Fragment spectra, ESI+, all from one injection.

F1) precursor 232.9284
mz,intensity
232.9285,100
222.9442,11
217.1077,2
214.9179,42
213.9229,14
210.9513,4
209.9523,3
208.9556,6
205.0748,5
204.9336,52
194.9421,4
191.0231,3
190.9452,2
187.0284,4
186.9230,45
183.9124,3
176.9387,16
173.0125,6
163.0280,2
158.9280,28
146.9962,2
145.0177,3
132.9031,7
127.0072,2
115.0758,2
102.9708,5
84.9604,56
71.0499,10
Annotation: Reads as inorganic or metal-containing ion. (p = 0.80). Retention time: 44 s.

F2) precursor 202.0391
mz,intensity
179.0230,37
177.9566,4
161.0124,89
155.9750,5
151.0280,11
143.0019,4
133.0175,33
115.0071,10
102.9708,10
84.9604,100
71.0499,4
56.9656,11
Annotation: Reads as calcium adduct ion (CaC6H12NO4+). (p = 0.94). Retention time: 44 s.

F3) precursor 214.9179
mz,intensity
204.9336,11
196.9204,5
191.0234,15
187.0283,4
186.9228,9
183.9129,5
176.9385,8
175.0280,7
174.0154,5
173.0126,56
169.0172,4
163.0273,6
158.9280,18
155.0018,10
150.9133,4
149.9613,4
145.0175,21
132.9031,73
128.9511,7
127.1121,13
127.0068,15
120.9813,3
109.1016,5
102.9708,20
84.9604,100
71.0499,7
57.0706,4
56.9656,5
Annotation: Unknown. Retention time: 45 s.

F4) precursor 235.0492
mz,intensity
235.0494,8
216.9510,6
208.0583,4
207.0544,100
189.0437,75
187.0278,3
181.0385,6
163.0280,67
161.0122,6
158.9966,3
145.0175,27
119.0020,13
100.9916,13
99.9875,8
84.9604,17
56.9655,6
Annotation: Reads as metal adduct ion. (p = 0.90). Retention time: 45 s.

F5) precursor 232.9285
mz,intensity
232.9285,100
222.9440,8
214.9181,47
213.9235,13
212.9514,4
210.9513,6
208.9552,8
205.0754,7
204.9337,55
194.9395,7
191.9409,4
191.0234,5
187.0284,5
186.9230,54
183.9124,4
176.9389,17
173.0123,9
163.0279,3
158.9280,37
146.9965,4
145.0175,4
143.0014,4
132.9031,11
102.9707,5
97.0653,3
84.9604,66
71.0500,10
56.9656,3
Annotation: Reads as inorganic or metal-containing ion. (p = 0.80). Retention time: 45 s.

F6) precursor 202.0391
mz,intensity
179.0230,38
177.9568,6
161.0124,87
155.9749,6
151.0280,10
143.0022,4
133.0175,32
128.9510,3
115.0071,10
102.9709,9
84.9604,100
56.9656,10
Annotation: Reads as calcium adduct ion (CaC6H12NO4+). (p = 0.94). Retention time: 45 s.

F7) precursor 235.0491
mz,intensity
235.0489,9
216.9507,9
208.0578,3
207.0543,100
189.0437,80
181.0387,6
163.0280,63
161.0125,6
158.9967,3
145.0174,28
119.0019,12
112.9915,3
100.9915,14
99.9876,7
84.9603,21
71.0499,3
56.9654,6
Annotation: Reads as metal adduct ion. (p = 0.90). Retention time: 45 s.

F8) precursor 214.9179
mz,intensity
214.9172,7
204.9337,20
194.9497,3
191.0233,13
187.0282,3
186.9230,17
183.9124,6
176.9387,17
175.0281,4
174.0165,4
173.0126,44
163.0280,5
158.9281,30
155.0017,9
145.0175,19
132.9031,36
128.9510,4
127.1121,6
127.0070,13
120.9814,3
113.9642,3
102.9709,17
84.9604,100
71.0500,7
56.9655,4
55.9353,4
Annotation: Losses from the precursor: CO to 186.9230. Retention time: 46 s.

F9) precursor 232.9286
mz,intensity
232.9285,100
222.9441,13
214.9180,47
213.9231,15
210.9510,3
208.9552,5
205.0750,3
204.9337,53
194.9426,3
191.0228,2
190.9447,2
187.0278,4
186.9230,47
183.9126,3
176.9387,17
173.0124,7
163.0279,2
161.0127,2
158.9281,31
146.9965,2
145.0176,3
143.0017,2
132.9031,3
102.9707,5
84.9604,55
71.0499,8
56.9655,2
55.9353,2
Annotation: Reads as inorganic or metal-containing ion. (p = 0.80). Retention time: 46 s.

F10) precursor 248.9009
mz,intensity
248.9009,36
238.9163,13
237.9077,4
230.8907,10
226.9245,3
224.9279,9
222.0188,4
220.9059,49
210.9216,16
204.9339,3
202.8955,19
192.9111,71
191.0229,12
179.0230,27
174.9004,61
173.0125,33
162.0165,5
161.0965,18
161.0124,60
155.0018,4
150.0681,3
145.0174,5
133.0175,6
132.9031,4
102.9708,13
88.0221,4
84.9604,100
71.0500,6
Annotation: Losses from the precursor: H2O to 230.8907, CO to 220.9059, CH2O2 to 202.8955, C2H2O3 to 174.9004. Retention time: 46 s.

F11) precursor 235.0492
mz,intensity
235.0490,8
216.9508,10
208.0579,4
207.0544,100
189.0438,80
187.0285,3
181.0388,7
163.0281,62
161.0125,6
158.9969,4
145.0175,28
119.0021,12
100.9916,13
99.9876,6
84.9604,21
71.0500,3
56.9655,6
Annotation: Reads as metal adduct ion. (p = 0.90). Retention time: 46 s.

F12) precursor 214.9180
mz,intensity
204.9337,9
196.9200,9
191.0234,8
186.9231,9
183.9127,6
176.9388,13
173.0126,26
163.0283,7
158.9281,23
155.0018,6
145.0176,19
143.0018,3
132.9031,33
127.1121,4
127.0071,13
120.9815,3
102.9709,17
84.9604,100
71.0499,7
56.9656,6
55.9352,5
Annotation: Reads as inorganic or metal-containing ion. (p = 0.65). Retention time: 46 s.

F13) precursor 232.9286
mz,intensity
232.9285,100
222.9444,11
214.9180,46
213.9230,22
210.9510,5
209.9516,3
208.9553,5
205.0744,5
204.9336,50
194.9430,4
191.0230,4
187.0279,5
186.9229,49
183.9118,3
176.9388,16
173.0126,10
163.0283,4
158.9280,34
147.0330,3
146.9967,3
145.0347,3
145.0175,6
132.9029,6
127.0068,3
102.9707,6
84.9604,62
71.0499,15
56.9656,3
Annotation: Reads as inorganic or metal-containing ion. (p = 0.80). Retention time: 46 s.

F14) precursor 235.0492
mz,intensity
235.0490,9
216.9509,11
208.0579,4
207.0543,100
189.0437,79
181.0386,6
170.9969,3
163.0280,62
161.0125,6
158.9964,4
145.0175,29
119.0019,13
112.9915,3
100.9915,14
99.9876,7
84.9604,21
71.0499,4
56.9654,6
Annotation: Reads as metal adduct ion. (p = 0.90). Retention time: 47 s.

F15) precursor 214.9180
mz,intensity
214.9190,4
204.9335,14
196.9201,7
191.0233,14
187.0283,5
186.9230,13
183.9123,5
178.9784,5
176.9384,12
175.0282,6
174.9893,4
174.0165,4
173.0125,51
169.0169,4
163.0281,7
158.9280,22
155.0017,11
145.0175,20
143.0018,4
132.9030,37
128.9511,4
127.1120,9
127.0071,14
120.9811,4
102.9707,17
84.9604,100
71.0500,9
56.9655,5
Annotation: Losses from the precursor: CO to 186.9230. Retention time: 47 s.

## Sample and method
Source given for the study: environmental samples
Study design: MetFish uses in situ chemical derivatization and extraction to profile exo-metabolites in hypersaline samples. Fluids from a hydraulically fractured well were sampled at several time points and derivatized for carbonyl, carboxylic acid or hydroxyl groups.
Method: hydroxyl derivatization
Project: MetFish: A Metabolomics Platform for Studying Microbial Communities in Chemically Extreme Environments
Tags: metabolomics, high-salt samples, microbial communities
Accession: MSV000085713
